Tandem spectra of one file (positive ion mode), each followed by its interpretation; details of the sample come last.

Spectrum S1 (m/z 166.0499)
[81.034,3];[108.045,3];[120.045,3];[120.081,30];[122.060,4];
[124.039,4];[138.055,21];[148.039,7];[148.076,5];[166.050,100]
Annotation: Ion C8H8NO3+, likely [M+H]+ of C8H7NO3; structure open. It comes off at 4.6 min.
Peak formulas, by exact mass: 81.034 = C5H5O+ loss of C3H3NO2; 108.045 = C6H6NO+ loss of C2H2O2; 120.045 = C7H6NO+ loss of CH2O2; 122.060 = C7H8NO+ loss of CO2; 124.039 = C6H6NO2+ loss of C2H2O; 138.055 = C7H8NO2+ loss of CO; 148.039 = C8H6NO2+ loss of H2O; 166.050 = C8H8NO3+ (precursor)

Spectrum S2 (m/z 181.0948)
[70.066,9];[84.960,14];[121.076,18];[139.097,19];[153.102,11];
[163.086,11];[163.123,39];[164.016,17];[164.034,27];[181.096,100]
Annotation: Ion formula probably C7H14N2NaO2+. Another ion of the same compound would help confirm this. It comes off at 4.7 min.

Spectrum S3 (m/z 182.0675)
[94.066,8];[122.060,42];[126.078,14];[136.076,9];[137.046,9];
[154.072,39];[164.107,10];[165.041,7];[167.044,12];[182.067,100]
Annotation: Ion C6H8N5O2+, likely [M+H]+ of C6H7N5O2; structure open. It comes off at 5.0 min.
Peak formulas, by exact mass: 137.046 = C5H5N4O+ loss of CH3NO; 154.072 = C5H8N5O+ loss of CO; 165.041 = C6H5N4O2+ loss of NH3; 167.044 = C5H5N5O2+•; 182.067 = C6H8N5O2+ (precursor)

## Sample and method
Organism: Streptomyces scabies
Instrument: Q Exactive
Study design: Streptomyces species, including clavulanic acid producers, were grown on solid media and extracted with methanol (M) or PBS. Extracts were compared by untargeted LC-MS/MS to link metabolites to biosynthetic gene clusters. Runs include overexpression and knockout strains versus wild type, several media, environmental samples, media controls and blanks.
Extract: methanol
Medium: MYM
Genotype: wild type
Dataset: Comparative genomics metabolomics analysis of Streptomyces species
